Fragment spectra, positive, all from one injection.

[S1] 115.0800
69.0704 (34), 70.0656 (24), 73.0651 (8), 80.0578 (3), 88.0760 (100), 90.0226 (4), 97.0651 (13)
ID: No confident formula. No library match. Observed at 2.0 min.

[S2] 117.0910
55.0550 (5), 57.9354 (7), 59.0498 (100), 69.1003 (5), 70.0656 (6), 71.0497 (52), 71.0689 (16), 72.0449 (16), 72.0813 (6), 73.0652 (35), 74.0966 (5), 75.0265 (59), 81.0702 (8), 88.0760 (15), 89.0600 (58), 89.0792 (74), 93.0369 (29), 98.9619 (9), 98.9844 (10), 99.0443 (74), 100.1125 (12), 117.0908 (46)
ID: The ion is C6H13O2+. Observed at 2.0 min.

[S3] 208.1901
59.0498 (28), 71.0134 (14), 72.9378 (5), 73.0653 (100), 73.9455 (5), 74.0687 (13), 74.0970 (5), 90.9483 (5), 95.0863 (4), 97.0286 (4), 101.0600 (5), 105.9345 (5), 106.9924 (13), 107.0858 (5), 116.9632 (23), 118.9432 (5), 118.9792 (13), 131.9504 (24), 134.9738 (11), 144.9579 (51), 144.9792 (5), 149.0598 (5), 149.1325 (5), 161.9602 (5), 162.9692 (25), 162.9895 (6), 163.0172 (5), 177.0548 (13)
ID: C10H26NO3+; most likely C10H22O3 as [M+NH4]+. No structure assigned. Much of the strong signal is not assigned to this ion. Observed at 2.0 min.

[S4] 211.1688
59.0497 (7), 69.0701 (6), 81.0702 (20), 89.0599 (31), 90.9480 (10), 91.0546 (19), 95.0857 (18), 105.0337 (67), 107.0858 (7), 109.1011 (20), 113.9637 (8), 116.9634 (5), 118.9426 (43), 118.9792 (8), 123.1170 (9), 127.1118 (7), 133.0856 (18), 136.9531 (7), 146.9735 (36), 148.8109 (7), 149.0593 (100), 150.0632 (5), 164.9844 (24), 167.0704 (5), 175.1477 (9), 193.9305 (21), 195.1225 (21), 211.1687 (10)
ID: C13H23O2+; most likely C13H22O2 as [M+H]+. No structure assigned. Much of the strong signal is not assigned to this ion. Observed at 2.0 min.

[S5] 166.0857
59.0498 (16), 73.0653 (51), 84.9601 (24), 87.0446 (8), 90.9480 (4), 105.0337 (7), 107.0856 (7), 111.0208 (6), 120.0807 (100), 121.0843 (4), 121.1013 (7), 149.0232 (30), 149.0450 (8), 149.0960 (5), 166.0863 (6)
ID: Likely Phenylalanine, NC(Cc1ccccc1)C(=O)O (C9H11NO2, [M+H]+). Observed at 2.1 min.
Fragment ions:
- m/z 166.0863 C9H12NO2+ (precursor)
- m/z 120.0807 C8H10N+ phenylalanine immonium
- m/z 107.0856 C8H11+
- m/z 105.0337 C7H5O+
- m/z 87.0446 C4H7O2+
- m/z 73.0653 C4H9O+
- m/z 59.0498 C3H7O+
Structure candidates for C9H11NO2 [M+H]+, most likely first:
- Phenylalanine, NC(Cc1ccccc1)C(=O)O, p=0.85
- other, p=0.15

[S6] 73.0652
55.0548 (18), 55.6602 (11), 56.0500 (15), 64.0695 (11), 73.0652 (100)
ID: Best ion formula, uncertain: C4H9O+. May be an in-source fragment. Observed at 2.0 min.

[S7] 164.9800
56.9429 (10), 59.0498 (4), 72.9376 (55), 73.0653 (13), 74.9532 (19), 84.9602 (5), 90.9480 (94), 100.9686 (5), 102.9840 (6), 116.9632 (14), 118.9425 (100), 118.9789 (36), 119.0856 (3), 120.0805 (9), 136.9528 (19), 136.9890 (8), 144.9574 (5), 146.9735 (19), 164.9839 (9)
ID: Reads as inorganic or metal-containing ion. Observed at 2.0 min.

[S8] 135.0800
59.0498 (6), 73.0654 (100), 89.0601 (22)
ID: The ion is C9H11O+. Observed at 2.1 min.

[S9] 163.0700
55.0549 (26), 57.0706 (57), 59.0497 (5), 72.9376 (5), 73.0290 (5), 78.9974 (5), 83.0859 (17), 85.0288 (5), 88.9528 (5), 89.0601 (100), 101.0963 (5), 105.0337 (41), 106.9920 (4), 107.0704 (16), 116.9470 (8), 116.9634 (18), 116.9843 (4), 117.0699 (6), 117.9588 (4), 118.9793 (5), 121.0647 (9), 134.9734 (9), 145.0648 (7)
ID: Fragments with one fitting formula: 107.0704 C4H11O3+, 89.0601 C4H9O2+, 85.0288 C4H5O2+, 73.0290 C3H5O2+, 59.0497 C3H7O+. Commonly read as 89.0601 (polyethylene glycol unit), though other structures fit. No confident formula. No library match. Observed at 2.0 min.

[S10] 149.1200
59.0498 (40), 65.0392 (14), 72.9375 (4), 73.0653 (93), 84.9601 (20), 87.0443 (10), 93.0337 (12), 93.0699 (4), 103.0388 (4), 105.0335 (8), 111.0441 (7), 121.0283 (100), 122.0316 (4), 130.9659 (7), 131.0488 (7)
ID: No confident formula. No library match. Observed at 2.0 min.

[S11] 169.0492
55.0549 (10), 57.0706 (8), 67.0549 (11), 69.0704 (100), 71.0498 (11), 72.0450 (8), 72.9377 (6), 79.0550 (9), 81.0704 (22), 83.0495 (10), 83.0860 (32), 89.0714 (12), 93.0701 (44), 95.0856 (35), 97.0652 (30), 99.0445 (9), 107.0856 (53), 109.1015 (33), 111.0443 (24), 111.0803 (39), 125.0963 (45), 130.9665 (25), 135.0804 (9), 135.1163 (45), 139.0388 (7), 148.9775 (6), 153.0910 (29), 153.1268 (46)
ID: Best ion formula, uncertain: C8H9O4+. Much of the strong signal is not assigned to this ion. Observed at 2.1 min.

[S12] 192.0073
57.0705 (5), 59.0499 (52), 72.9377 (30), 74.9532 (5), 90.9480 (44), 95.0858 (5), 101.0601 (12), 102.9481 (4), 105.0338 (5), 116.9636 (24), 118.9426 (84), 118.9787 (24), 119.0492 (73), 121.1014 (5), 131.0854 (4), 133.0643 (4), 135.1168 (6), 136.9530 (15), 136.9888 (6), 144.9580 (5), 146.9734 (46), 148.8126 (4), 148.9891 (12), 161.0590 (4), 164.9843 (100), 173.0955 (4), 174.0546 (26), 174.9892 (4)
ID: Reads as inorganic or metal-containing ion. Observed at 2.0 min.

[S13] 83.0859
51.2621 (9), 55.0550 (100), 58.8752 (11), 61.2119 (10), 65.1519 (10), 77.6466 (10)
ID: C6H11+; most likely C6H12O as [M+H-H2O]+. No structure assigned. A better scan would help confirm this. Observed at 2.0 min.
Fragment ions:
- m/z 55.0550 C4H7+
Structure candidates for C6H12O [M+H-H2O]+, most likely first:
- 2-HEXEN-1-OL, CCCC=CCO, p=0.19
- Cyclohexanol, OC1CCCCC1, p=0.06
- 1-hexen-3-ol, C=CC(O)CCC, p=0.05
- other, p=0.70

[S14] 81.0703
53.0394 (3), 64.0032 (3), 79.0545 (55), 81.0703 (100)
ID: Best ion formula, uncertain: C6H9+. Observed at 2.0 min.

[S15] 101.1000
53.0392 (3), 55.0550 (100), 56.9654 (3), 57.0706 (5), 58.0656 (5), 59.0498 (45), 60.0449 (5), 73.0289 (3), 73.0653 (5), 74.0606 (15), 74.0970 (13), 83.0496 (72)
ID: No confident formula. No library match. Observed at 2.1 min.

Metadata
The study covers: Bacteria, Fungi
Mass spectrometer: Q Exactive Plus
Study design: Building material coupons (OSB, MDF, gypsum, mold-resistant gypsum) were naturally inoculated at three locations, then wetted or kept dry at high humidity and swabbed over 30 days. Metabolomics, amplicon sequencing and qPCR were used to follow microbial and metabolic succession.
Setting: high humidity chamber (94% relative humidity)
Material: building material coupon swab
Study: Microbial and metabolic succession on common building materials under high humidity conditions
Tags: metabolomics, built environment
